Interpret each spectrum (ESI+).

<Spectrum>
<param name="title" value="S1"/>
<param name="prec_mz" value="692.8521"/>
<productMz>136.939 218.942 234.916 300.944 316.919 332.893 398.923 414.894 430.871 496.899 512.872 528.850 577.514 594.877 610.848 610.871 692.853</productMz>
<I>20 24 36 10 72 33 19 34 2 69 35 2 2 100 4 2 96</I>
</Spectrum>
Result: Reads as inorganic or metal-containing ion. (p = 0.80). Retention time: 0.4 min.

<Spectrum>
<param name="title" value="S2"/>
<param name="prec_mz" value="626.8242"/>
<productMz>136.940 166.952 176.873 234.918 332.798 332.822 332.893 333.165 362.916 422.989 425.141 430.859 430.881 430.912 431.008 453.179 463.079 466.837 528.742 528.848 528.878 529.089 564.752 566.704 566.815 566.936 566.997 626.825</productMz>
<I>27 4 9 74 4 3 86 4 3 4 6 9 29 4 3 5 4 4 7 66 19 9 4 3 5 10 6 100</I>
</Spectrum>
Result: Reads as inorganic or metal-containing ion. (p = 0.80). Retention time: 0.5 min.

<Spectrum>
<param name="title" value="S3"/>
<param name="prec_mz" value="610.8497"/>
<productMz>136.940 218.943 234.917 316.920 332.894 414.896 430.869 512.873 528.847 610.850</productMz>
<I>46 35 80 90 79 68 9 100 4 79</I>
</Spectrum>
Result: Reads as inorganic or metal-containing ion. (p = 0.80). Retention time: 0.4 min.

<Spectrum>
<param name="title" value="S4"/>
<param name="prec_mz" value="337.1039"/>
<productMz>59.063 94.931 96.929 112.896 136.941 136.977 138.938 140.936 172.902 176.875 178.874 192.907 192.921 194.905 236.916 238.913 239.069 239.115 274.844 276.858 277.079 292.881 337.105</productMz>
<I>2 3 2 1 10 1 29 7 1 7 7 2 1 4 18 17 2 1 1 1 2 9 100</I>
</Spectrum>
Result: Best ion formula, uncertain: C18H18NaO5+. Another ion of the same compound would help confirm this. Retention time: 0.5 min.

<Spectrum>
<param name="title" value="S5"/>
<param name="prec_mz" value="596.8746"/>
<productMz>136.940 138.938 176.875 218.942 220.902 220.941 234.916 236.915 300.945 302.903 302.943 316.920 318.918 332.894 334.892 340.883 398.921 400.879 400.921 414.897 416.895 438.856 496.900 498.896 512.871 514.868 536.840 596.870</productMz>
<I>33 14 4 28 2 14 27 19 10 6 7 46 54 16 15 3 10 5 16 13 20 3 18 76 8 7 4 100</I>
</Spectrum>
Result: Reads as inorganic or metal-containing ion. (p = 0.80). Retention time: 0.4 min.

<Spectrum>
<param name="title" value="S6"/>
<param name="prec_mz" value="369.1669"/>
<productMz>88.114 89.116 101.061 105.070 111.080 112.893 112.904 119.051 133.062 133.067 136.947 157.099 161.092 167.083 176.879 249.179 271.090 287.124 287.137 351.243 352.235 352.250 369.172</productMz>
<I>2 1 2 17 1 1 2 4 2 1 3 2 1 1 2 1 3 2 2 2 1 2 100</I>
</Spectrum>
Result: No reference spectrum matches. No formula scored well. Fragments with one fitting formula: 161.092 C6H13N2O3+, 105.070 C8H9+. Retention time: 0.6 min.

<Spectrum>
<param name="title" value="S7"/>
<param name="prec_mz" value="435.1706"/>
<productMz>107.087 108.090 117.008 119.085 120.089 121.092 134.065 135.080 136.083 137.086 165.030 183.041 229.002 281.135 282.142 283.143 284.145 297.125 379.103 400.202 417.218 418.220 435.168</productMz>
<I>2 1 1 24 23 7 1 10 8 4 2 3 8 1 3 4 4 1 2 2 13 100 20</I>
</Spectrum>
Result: Best ion formula, uncertain: C19H33O7P2+. Much of the strong signal is not assigned to this ion. Retention time: 0.6 min.

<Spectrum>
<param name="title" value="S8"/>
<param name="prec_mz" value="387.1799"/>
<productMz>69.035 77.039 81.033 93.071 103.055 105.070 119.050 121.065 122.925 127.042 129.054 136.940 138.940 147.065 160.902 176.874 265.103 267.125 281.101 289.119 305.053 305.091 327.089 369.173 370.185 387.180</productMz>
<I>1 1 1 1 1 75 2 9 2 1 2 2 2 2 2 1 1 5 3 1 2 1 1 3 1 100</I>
<label>"" "" "" "" "" "C8H9+" "" "C8H9O+" "" "" "" "" "" "" "" "" "" "" "C14H17O6+ loss of C8H10" "" "" "" "" "" "" "C22H27O6+ precursor"</label>
</Spectrum>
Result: Ion C22H27O6+, likely [M+H]+ of C22H26O6; structure open. (p = 0.89). Retention time: 0.5 min.
Chance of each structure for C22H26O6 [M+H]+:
Cc1ccc(C2OC3COC(c4ccc(C)cc4)OC3C(C(O)CO)O2)cc1 0.51
Cc1ccc(C2OCC(C3OC(c4ccc(C)cc4)OC3C(O)CO)O2)cc1 0.05
Cc1ccc(C2OCC(C(O)C(O)C3COC(c4ccc(C)cc4)O3)O2)cc1 0.04
not listed 0.40

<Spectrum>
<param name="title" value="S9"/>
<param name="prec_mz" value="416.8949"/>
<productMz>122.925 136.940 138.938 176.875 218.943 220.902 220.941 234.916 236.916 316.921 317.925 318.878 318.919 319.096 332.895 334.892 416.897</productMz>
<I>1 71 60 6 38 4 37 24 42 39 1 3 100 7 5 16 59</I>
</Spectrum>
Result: Reads as inorganic or metal-containing ion. (p = 0.80). Retention time: 0.4 min.

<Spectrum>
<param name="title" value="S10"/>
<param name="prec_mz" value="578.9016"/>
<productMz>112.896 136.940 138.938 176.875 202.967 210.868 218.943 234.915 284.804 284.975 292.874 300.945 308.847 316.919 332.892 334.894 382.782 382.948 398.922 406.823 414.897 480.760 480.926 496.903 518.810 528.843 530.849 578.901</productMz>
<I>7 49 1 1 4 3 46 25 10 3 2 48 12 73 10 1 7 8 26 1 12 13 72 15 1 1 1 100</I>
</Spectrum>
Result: Reads as inorganic or metal-containing ion. (p = 0.80). Retention time: 0.4 min.

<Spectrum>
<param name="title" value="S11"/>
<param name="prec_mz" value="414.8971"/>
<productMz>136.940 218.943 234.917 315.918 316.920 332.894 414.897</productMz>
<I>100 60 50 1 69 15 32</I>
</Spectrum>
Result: Reads as inorganic or metal-containing ion. (p = 0.80). Retention time: 0.4 min.

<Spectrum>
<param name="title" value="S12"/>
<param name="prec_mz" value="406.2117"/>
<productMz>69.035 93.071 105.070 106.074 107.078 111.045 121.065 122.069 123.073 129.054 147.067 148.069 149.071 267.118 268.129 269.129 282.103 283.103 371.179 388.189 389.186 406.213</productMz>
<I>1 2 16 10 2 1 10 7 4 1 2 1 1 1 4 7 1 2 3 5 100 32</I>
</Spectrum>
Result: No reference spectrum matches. No formula scored well. Losses from the precursor: NH3 to 389.186. Fragments with one fitting formula: 121.065 C8H9O+, 105.070 C8H9+. Retention time: 0.6 min.

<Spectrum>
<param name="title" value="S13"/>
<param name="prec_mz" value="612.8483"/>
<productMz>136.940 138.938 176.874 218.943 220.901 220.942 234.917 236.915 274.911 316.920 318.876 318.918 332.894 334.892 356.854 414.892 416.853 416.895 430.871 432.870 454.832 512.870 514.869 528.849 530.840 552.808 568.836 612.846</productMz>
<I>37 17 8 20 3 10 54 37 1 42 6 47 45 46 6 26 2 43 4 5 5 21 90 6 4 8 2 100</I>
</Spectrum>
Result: Reads as inorganic or metal-containing ion. (p = 0.80). Retention time: 0.4 min.

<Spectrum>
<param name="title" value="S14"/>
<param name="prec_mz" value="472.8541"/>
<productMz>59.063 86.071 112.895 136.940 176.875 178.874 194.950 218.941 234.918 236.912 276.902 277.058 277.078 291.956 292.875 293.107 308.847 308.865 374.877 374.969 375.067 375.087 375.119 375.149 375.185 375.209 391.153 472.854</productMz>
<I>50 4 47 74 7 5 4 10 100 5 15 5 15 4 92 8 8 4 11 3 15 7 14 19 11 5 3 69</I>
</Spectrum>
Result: Reads as inorganic or metal-containing ion. (p = 0.80). Retention time: 0.5 min.

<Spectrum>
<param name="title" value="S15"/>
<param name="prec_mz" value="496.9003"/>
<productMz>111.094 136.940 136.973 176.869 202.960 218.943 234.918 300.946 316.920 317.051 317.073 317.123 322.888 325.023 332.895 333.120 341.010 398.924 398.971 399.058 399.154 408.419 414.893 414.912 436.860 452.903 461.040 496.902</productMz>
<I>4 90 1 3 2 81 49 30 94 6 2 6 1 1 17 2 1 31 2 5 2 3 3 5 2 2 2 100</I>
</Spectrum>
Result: Reads as inorganic or metal-containing ion. (p = 0.80). Retention time: 0.5 min.

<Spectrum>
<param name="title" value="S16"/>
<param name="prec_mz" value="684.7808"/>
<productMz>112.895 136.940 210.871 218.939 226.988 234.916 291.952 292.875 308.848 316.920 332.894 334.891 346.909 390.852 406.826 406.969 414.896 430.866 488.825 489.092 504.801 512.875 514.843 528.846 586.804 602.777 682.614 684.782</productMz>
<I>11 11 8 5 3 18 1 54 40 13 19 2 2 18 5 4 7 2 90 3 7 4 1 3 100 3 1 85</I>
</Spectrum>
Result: Reads as inorganic or metal-containing ion. (p = 0.80). Retention time: 0.4 min.

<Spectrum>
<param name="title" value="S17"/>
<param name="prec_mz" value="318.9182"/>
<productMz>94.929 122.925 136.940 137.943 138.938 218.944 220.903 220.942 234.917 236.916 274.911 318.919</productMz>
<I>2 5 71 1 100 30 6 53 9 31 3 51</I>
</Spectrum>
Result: Reads as inorganic or metal-containing ion. (p = 0.80). Retention time: 0.4 min.

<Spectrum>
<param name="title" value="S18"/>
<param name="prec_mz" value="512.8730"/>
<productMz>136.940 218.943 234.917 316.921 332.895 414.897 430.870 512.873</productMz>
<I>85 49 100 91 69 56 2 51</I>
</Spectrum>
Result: Reads as inorganic or metal-containing ion. (p = 0.80). Retention time: 0.4 min.

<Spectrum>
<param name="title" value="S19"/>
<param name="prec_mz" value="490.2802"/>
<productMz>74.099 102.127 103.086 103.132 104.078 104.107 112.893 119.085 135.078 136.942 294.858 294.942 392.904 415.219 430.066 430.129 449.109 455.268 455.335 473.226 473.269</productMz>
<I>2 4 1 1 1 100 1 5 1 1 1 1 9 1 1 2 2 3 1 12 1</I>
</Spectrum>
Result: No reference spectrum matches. Candidate ion formulas, none certain: C27H40NO7+ 0.23. Fragments with one fitting formula: 119.085 C9H11+, 104.107 C5H14NO+. Commonly read as 104.107 (choline), though other structures fit. Retention time: 0.5 min.

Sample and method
Source: Mus musculus
Time: 24 weeks of age
Treatment: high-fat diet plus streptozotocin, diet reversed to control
Material: sciatic nerve
Strain: C57BL/6
Title: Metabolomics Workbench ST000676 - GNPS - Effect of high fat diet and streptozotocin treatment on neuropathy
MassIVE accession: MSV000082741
